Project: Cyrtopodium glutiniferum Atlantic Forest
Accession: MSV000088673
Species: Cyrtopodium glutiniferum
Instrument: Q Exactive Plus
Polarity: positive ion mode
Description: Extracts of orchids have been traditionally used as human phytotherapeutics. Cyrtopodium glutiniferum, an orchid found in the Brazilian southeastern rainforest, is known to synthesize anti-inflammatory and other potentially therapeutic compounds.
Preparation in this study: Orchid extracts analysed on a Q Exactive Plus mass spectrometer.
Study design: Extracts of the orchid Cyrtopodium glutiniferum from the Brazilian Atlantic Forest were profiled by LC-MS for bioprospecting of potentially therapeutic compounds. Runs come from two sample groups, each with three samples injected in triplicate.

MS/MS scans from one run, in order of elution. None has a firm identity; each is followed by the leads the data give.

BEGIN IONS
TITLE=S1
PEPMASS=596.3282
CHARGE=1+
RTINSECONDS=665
85.0290 50 C4H5O2+
107.0494 50 C7H7O+
125.0962 48 C8H13O+
133.1013 50 C10H13+
143.1072 96 C8H15O2+
167.1431 65 C11H19O+
205.0479 100
219.1748 65 C15H23O+
237.1855 48 C15H25O2+
263.0913 88
END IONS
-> Ion formula C27H50NO13+; adduct and structure open. (p = 1.00)

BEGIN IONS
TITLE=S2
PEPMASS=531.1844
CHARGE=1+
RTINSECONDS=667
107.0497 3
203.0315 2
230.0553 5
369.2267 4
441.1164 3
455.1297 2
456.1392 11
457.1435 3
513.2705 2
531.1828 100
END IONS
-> Low-mass fragments fit 107.0497 C7H7O+.

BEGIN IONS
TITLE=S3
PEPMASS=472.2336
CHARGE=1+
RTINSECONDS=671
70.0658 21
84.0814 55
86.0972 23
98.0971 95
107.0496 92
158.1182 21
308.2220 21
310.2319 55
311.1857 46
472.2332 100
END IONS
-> Low-mass fragments fit 158.1182 C8H16NO2+, 107.0496 C7H7O+, 98.0971 C6H12N+, 86.0972 C5H12N+, 84.0814 C5H10N+, 70.0658 C4H8N+. Commonly read as 86.0972 (leucine or isoleucine immonium), 84.0814 (lysine or pipecolate immonium), 70.0658 (proline immonium), though other structures fit.

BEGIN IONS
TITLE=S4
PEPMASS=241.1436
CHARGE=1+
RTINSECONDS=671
71.0499 24 C4H7O+ (loss of C9H14O3)
81.0342 100 C5H5O+ (loss of C8H16O3)
93.0374 56
93.0705 38 C7H9+ (loss of C6H12O4)
95.0863 45 C7H11+ (loss of C6H10O4)
105.0703 28 C8H9+ (loss of C5H12O4)
121.1017 26 C9H13+ (loss of C4H8O4)
205.1226 26 C13H17O2+ (loss of 2 H2O)
224.0915 32
241.1431 58 C13H21O4+ (precursor)
END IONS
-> Likely formula C13H20O4 ([M+H]+, ion C13H21O4+). (p = 0.82)

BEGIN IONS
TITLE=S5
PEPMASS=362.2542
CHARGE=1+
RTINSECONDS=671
81.0706 31 C6H9+
95.0497 31 C6H7O+
95.0862 18 C7H11+
109.0653 30 C7H9O+
123.0809 29 C8H11O+
223.1335 20
241.1440 23
291.1959 100 C18H27O3+ (loss of H9NO3)
309.2063 30
327.2175 19 C18H31O5+ (loss of H2O + NH3)
END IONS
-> Tentatively delta14-9-PhytoF, CCC(O)C=CC(O)C1CC(O)C(CCCCCCCC(=O)O)O1 or a related isomer (C18H32O6, [M+NH4]+). (p = 0.50).
Possible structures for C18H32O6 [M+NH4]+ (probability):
  delta14-10-PhytoF, CCC(O)C=CC1OC(C(O)CCCCCCCC(=O)O)CC1O 0.12
  delta14-9-PhytoF, CCC(O)C=CC(O)C1CC(O)C(CCCCCCCC(=O)O)O1 0.06
  FA 18:2+4O, CCC(O)C1CC(O)C(C=CC(O)CCCCCCCC(=O)O)O1 0.06
  delta10-13-PhytoF, CCC1OC(C(O)C=CC(O)CCCCCCCC(=O)O)CC1O 0.05
  not listed 0.71

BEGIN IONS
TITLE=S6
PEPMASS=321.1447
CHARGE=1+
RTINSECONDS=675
70.0659 100 C4H8N+
91.0548 28 C7H7+
107.0496 15 C7H7O+
116.0711 52 C5H10NO2+
122.0601 13 C7H8NO+ (loss of C9H13NO4)
136.0755 23 C8H10NO+ (loss of C8H11NO4)
178.0865 17 C10H12NO2+ (loss of C6H9NO3)
230.1187 21 C14H16NO2+ (loss of C2H5NO3)
276.1232 44
304.1915 83
END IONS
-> Best ion formula, uncertain: C16H21N2O5+. Class: Carboxylic acids and derivatives. (p = 0.82)

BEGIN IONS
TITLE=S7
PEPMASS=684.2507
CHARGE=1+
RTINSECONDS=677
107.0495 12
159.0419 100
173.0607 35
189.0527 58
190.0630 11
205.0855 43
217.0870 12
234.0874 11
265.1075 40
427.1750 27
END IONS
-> Low-mass fragments fit 107.0495 C7H7O+.

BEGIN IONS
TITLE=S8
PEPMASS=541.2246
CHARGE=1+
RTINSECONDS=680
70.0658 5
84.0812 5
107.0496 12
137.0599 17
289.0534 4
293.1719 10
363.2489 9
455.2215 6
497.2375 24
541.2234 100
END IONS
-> Losses from the precursor: CO2 to 497.2375. Low-mass fragments fit 107.0496 C7H7O+, 84.0812 C5H10N+, 70.0658 C4H8N+. Commonly read as 84.0812 (lysine or pipecolate immonium), 70.0658 (proline immonium), though other structures fit.

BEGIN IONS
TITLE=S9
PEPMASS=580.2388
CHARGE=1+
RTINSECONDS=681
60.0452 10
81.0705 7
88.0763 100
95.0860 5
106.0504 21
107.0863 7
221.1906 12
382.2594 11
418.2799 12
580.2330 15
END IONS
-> Low-mass fragments fit 107.0863 C8H11+, 106.0504 C3H8NO3+, 95.0860 C7H11+, 88.0763 C4H10NO+, 81.0705 C6H9+.

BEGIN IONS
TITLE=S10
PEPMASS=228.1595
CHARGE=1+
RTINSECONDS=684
67.0550 44 C5H7+ (loss of C7H15NO3)
81.0341 26 C5H5O+ (loss of C7H17NO2)
94.0658 37
109.1016 40 C8H13+ (loss of C4H9NO3)
135.0919 88
153.1026 100
155.0708 25 C8H11O3+ (loss of C4H11N)
163.0757 35
183.0806 36
211.0759 57
END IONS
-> Best ion formula, uncertain: C12H22NO3+. (p = 0.75)

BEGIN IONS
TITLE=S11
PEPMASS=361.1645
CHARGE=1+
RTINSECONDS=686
76.0402 13
95.0863 13 C7H11+
107.0497 13 C7H7O+
137.0602 60 C8H9O2+
153.0548 13 C8H9O3+
167.0706 16 C9H11O3+ (loss of C11H14O3)
181.0864 12 C10H13O3+ (loss of C10H12O3)
326.2327 26
343.1535 15
361.1652 100 C20H25O6+ (precursor)
END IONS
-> Best ion formula, uncertain: C20H25O6+. (p = 0.87).
Possible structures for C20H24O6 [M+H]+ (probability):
  Dibenzo-18-crown-6, c1ccc2c(c1)OCCOCCOc1ccccc1OCCOCCO2 0.20
  Dihydrodehydrodiconiferyl alcohol, COc1cc(C2Oc3c(OC)cc(CCCO)cc3C2CO)ccc1O 0.03
  not listed 0.77

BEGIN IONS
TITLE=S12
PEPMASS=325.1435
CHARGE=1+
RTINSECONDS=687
67.0550 35 C5H7+
81.0707 35 C6H9+
91.0548 72 C7H7+
93.0705 29 C7H9+
95.0863 44 C7H11+
137.0602 32 C8H9O2+ (loss of C12H12O2)
175.0760 49 C11H11O2+ (loss of C9H10O2)
289.1797 53
307.1907 50
325.1439 100 C20H21O4+ (precursor)
END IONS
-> Best ion formula, uncertain: C20H21O4+. (p = 0.86)

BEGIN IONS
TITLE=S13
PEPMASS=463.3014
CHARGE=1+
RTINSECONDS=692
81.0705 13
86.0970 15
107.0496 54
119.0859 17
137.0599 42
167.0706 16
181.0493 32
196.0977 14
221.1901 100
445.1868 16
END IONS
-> Low-mass fragments fit 119.0859 C9H11+, 107.0496 C7H7O+, 86.0970 C5H12N+, 81.0705 C6H9+. Commonly read as 86.0970 (leucine or isoleucine immonium), though other structures fit.

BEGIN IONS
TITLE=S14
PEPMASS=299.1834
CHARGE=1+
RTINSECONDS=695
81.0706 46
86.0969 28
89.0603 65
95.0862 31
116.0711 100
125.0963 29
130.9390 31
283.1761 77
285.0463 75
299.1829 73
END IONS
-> Low-mass fragments fit 95.0862 C7H11+, 89.0603 C4H9O2+, 86.0969 C5H12N+, 81.0706 C6H9+. Commonly read as 89.0603 (polyethylene glycol unit), 86.0969 (leucine or isoleucine immonium), though other structures fit.

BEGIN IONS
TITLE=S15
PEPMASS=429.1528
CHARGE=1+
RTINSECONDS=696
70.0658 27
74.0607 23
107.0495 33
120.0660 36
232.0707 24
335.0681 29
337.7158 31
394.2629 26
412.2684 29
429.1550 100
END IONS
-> Low-mass fragments fit 120.0660 C4H10NO3+, 107.0495 C7H7O+, 74.0607 C3H8NO+, 70.0658 C4H8N+. Commonly read as 70.0658 (proline immonium), though other structures fit.

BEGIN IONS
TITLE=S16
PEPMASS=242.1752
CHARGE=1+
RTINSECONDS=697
70.0659 22 C4H8N+ (loss of C9H16O3)
71.0499 3 C4H7O+ (loss of C9H17NO2)
81.0342 2
95.0862 5 C7H11+ (loss of C6H13NO3)
142.0865 2
182.1544 48 C11H20NO+ (loss of C2H4O2)
183.1580 7
224.1647 2 C13H22NO2+ (loss of H2O)
242.1755 100 C13H24NO3+ (precursor)
END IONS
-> Likely formula C13H23NO3 ([M+H]+, ion C13H24NO3+). (p = 0.75)

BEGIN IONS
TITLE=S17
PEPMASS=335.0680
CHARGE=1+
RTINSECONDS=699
81.0704 14 C6H9+
85.0654 34 C5H9O+
95.0862 14 C7H11+
107.0497 29 C7H7O+
124.0762 13
197.0969 23 C14H13O+ (loss of C4H3KO3)
204.1240 14
255.1021 68 C16H15O3+ (loss of C2HKO)
317.0590 20 C18H14KO3+ (loss of H2O)
335.0685 100 C18H16KO4+ (precursor)
END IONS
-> Best ion formula, uncertain: C18H16KO4+. This ion alone may not settle the call. (p = 0.66)

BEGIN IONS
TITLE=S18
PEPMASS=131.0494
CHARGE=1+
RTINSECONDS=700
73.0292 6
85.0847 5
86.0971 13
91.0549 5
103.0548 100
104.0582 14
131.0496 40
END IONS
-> Losses from the precursor: CO to 103.0548. Low-mass fragments fit 103.0548 C8H7+, 91.0549 C7H7+.

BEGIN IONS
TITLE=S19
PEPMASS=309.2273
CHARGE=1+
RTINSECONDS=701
59.0500 100 C3H7O+
79.0549 10 C6H7+
81.0706 19 C6H9+
93.0706 10 C7H9+
109.0654 13 C7H9O+
117.0915 28 C6H13O2+ (loss of C9H20O4)
221.1151 14
249.1106 9
273.1853 11
291.1960 19
END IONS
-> Likely formula C15H32O6 ([M+H]+, ion C15H33O6+). A better scan would help confirm this. (p = 0.92).
Possible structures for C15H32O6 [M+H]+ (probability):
  PPG (5), CC(O)COC(C)COC(C)COC(C)COC(C)CO 0.13
  not listed 0.87

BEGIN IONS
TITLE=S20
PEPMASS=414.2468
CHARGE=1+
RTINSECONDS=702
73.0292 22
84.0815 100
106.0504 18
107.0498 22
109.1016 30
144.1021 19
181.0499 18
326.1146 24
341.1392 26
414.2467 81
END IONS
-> Low-mass fragments fit 144.1021 C7H14NO2+, 109.1016 C8H13+, 107.0498 C7H7O+, 106.0504 C3H8NO3+, 84.0815 C5H10N+. Commonly read as 84.0815 (lysine or pipecolate immonium), though other structures fit.

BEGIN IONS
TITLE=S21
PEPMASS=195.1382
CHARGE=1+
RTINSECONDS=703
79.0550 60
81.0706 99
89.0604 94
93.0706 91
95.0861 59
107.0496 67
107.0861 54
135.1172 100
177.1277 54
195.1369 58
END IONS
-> Losses from the precursor: H2O to 177.1277, C2H4O2 to 135.1172. Formula candidates: C12H19O2+ (score 0.93, explains 70%). Under C12H19O2+: fragment formulas: 177.1277 C12H17O+, 135.1172 C10H15+, 107.0861 C8H11+, 107.0496 C7H7O+, 95.0861 C7H11+, 93.0706 C7H9+, 81.0706 C6H9+, 79.0550 C6H7+.

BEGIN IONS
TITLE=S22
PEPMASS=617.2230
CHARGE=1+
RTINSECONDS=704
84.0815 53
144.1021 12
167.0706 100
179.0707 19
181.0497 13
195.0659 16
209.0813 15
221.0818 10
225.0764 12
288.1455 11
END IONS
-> Low-mass fragments fit 144.1021 C7H14NO2+, 84.0815 C5H10N+. Commonly read as 84.0815 (lysine or pipecolate immonium), though other structures fit.

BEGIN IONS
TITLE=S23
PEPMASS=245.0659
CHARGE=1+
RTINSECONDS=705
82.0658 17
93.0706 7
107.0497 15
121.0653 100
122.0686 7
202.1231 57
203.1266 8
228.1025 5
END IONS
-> Low-mass fragments fit 107.0497 C7H7O+, 82.0658 C5H8N+.

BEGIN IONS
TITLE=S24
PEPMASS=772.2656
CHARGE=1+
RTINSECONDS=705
69.0341 3
85.0289 9 C4H5O2+
101.0239 16 C4H5O3+
107.0497 100 C7H7O+
108.0533 4
127.0390 16 C6H7O3+
145.0493 10 C6H9O4+
245.0659 47 C10H13O7+
425.1262 5
772.2710 18 C34H46NO19+ (precursor)
END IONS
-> Likely formula C34H42O19 ([M+NH4]+, ion C34H46NO19+). (p = 0.86)

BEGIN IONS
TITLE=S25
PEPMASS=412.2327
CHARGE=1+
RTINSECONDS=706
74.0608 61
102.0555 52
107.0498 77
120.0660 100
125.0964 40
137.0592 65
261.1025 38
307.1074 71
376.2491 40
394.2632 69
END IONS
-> Low-mass fragments fit 125.0964 C8H13O+, 120.0660 C4H10NO3+, 107.0498 C7H7O+, 102.0555 C4H8NO2+, 74.0608 C3H8NO+.

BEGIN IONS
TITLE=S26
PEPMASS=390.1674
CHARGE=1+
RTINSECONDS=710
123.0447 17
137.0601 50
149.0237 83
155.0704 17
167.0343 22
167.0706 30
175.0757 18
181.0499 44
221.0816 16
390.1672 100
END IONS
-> Low-mass fragments fit 149.0237 C8H5O3+, 123.0447 C7H7O2+. Commonly read as 149.0237 (phthalate), though other structures fit. Formula candidates: C19H24N3O6+ (score 0.10, explains 91%).

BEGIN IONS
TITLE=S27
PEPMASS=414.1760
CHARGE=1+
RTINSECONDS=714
74.0609 33
81.0706 43 C6H9+
84.0815 100
85.0291 68 C4H5O2+
107.0496 33 C7H7O+
109.0289 61 C6H5O2+
127.0395 68 C6H7O3+
145.0499 88 C6H9O4+
198.1491 33 C11H20NO2+
271.0825 80 C12H15O7+ (loss of C7H13NO2)
END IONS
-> Best ion formula, uncertain: C19H28NO9+. (p = 0.65)

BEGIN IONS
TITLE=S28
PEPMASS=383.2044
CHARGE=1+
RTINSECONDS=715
81.0706 4 C6H9+
93.0706 3 C7H9+
95.0864 2 C7H11+
105.0703 2 C8H9+
107.0499 2 C7H7O+
107.0862 2 C8H11+
109.1018 2 C8H13+
365.1941 11 C18H30NaO6+ (loss of H2O)
366.2335 3
383.2059 100 C18H32NaO7+ (precursor)
END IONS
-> Best ion formula, uncertain: C18H32NaO7+. A better scan would help confirm this. (p = 0.79)

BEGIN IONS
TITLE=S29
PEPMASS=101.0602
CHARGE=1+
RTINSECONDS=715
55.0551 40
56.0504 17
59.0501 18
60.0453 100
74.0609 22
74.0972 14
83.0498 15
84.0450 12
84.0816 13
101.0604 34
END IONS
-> Losses from the precursor: H2O to 83.0498, C2H2O to 59.0501, CH2O2 to 55.0551. Low-mass fragments fit 83.0498 C5H7O+.

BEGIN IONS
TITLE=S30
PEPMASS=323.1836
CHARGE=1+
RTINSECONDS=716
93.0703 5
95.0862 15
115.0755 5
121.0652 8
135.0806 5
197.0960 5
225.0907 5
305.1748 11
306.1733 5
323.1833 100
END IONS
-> Losses from the precursor: H2O to 305.1748. Low-mass fragments fit 135.0806 C9H11O+, 121.0652 C8H9O+, 115.0755 C6H11O2+, 95.0862 C7H11+, 93.0703 C7H9+.
